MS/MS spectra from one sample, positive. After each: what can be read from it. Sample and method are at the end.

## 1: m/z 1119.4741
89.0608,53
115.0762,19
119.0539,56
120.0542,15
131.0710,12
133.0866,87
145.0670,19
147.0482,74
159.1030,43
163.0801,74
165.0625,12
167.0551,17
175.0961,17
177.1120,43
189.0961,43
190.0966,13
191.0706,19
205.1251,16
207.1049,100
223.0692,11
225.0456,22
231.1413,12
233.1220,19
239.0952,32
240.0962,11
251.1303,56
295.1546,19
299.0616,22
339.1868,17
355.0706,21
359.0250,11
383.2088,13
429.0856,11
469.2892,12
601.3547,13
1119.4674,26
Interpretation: Low-mass fragments fit 159.1030 C8H15O3+, 115.0762 C6H11O2+, 89.0608 C4H9O2+. Possible markers: 89.0608 (polyethylene glycol unit). Retention 9.9 min.

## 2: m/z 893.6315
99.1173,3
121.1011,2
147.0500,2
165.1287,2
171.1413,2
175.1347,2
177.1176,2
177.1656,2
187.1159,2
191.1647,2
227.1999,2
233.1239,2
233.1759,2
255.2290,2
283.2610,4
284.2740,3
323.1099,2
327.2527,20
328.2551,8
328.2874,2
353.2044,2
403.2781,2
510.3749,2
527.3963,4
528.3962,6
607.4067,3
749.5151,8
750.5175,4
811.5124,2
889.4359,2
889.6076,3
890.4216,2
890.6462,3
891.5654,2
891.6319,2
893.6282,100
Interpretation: Low-mass fragments fit 165.1287 C11H17O+, 121.1011 C9H13+, 99.1173 C7H15+. Retention 9.6 min.

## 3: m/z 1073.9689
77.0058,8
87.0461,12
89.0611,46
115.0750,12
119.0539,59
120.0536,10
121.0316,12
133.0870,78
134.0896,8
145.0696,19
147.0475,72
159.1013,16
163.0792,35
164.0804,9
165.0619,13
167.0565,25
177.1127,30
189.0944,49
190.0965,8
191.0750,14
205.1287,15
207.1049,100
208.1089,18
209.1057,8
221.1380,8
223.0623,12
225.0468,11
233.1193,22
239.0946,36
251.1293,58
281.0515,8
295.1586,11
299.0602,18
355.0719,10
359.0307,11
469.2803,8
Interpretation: Low-mass fragments fit 133.0870 C6H13O3+, 89.0611 C4H9O2+. Possible markers: 133.0870 (polyethylene glycol unit), 89.0611 (polyethylene glycol unit). Retention 9.6 min.

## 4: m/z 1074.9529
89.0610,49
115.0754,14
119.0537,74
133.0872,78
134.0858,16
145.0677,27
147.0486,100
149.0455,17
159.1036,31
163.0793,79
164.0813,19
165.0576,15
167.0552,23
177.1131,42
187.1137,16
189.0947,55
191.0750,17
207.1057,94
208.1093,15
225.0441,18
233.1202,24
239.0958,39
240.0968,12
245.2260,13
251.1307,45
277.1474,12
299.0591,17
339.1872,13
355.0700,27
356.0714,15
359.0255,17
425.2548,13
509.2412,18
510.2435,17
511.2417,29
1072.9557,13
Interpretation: Low-mass fragments fit 133.0872 C6H13O3+, 89.0610 C4H9O2+. Possible markers: 133.0872 (polyethylene glycol unit), 89.0610 (polyethylene glycol unit). Retention 9.9 min.

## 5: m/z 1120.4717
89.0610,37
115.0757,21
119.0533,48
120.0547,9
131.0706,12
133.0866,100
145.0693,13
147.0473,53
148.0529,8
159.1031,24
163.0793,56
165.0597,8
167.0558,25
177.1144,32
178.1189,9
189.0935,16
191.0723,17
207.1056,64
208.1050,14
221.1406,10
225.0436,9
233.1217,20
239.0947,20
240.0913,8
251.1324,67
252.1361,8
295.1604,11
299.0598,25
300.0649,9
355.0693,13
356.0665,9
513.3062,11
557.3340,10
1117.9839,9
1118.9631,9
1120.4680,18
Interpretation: Low-mass fragments fit 159.1031 C8H15O3+, 89.0610 C4H9O2+. Possible markers: 89.0610 (polyethylene glycol unit). Retention 9.6 min.

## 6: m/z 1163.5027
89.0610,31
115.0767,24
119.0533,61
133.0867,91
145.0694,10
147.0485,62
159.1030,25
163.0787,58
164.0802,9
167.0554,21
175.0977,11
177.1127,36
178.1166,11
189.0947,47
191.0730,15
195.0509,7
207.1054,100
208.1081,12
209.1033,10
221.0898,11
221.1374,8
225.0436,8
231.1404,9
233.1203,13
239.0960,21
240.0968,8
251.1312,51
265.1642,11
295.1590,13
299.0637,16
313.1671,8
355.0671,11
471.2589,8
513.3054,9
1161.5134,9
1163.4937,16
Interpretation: Low-mass fragments fit 159.1030 C8H15O3+, 115.0767 C6H11O2+, 89.0610 C4H9O2+. Possible markers: 89.0610 (polyethylene glycol unit). Retention 9.6 min.

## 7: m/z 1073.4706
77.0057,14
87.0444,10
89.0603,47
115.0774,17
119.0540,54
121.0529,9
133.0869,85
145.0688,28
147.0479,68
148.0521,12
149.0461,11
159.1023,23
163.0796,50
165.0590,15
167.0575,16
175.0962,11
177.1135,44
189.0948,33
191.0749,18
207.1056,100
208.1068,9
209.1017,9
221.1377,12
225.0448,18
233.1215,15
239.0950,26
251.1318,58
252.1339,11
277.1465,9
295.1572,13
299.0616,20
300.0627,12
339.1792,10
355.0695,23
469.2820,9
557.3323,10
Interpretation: Low-mass fragments fit 133.0869 C6H13O3+, 89.0603 C4H9O2+, 87.0444 C4H7O2+. Possible markers: 133.0869 (polyethylene glycol unit), 89.0603 (polyethylene glycol unit). Retention 9.6 min.

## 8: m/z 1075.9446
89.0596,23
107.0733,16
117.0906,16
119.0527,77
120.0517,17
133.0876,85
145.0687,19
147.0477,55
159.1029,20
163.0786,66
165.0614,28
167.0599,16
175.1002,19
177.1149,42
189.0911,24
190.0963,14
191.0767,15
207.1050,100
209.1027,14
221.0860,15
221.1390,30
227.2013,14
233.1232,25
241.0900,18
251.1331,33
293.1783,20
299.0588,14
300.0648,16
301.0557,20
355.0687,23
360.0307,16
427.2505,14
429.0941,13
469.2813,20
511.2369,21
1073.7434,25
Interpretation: Low-mass fragments fit 159.1029 C8H15O3+, 133.0876 C6H13O3+, 89.0596 C4H9O2+. Possible markers: 133.0876 (polyethylene glycol unit), 89.0596 (polyethylene glycol unit). Retention 9.9 min.

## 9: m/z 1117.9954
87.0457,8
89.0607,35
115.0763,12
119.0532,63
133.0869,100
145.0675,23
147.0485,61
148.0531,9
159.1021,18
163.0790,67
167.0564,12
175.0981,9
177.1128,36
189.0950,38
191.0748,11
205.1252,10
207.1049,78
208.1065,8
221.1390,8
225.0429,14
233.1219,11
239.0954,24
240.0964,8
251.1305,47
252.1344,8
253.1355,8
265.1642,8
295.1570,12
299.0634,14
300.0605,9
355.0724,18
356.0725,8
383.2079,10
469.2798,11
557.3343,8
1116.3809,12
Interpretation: Low-mass fragments fit 133.0869 C6H13O3+, 115.0763 C6H11O2+, 89.0607 C4H9O2+. Possible markers: 133.0869 (polyethylene glycol unit), 89.0607 (polyethylene glycol unit). Retention 9.8 min.

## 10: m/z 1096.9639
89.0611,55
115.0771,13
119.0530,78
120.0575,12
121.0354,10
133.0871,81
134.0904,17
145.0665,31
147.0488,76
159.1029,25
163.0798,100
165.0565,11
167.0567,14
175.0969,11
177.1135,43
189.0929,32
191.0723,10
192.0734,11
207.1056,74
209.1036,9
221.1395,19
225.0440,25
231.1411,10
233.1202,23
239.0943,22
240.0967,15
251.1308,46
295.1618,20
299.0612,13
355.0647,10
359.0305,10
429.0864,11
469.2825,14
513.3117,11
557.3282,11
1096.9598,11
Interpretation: Low-mass fragments fit 159.1029 C8H15O3+, 133.0871 C6H13O3+, 89.0611 C4H9O2+. Possible markers: 133.0871 (polyethylene glycol unit), 89.0611 (polyethylene glycol unit). Retention 9.8 min.

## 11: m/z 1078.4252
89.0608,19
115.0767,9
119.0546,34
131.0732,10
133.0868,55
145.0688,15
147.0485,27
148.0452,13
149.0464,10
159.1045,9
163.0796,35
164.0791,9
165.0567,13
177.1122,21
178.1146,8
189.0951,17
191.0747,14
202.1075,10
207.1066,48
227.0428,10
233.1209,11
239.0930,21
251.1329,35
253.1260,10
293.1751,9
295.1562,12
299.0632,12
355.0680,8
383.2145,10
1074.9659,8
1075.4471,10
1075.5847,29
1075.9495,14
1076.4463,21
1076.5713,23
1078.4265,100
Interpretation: Low-mass fragments fit 115.0767 C6H11O2+, 89.0608 C4H9O2+. Possible markers: 89.0608 (polyethylene glycol unit). Retention 9.8 min.

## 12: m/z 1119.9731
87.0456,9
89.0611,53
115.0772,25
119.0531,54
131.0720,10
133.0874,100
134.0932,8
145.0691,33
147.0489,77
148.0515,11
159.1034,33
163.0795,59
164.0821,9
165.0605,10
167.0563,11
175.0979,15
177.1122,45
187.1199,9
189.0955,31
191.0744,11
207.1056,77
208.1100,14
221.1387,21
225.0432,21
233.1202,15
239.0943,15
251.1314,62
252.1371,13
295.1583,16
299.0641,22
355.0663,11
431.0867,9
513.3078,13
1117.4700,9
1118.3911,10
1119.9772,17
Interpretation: Low-mass fragments fit 133.0874 C6H13O3+, 89.0611 C4H9O2+. Possible markers: 133.0874 (polyethylene glycol unit), 89.0611 (polyethylene glycol unit). Retention 9.6 min.

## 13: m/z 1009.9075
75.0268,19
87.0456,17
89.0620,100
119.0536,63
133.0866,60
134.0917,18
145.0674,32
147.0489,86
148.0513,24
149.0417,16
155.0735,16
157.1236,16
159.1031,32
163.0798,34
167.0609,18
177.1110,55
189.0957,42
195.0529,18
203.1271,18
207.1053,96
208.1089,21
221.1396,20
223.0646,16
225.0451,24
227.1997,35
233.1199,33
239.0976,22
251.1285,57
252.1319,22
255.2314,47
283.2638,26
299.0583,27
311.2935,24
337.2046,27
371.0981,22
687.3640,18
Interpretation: Low-mass fragments fit 159.1031 C8H15O3+, 157.1236 C9H17O2+. Retention 9.8 min.

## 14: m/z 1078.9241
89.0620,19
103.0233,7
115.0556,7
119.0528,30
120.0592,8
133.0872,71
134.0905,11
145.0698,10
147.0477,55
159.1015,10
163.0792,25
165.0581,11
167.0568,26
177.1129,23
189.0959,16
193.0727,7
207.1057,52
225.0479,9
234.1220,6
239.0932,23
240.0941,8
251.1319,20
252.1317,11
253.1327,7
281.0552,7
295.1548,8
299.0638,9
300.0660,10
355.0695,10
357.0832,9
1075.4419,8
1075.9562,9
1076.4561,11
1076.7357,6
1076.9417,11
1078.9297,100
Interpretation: Low-mass fragments fit 133.0872 C6H13O3+, 115.0556 C9H7+. Possible markers: 133.0872 (polyethylene glycol unit). Retention 9.7 min.

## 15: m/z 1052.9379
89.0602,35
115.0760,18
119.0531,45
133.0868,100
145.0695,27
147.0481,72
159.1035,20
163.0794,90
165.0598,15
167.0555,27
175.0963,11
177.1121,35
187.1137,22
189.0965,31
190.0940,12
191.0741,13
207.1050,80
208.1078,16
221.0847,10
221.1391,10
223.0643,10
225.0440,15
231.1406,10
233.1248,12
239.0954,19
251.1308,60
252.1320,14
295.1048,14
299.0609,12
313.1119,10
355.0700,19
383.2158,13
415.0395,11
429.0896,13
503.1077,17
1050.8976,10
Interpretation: Low-mass fragments fit 133.0868 C6H13O3+, 89.0602 C4H9O2+. Possible markers: 133.0868 (polyethylene glycol unit), 89.0602 (polyethylene glycol unit). Retention 9.7 min.

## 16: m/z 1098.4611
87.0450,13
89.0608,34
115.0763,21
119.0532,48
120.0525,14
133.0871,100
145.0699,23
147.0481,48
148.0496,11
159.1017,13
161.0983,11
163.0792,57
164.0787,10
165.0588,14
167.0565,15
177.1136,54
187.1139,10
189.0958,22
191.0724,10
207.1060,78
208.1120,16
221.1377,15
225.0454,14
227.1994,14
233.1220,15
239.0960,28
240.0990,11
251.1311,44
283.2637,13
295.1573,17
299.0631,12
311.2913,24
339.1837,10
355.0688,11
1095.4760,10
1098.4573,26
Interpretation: Low-mass fragments fit 133.0871 C6H13O3+, 115.0763 C6H11O2+, 89.0608 C4H9O2+, 87.0450 C4H7O2+. Possible markers: 133.0871 (polyethylene glycol unit), 89.0608 (polyethylene glycol unit). Retention 9.8 min.

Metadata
Source: Homo sapiens
Acquired on: maXis
Preparation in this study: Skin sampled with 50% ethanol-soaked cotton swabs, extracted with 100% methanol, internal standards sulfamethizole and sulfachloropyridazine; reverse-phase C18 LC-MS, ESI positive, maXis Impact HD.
Extract: methanol 100%
Treatment: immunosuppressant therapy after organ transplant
Clinical group: transplant recipients, chronic illness
Method: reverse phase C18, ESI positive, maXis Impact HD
Time: lab visit
Side: Left
Material: face skin swab
Project: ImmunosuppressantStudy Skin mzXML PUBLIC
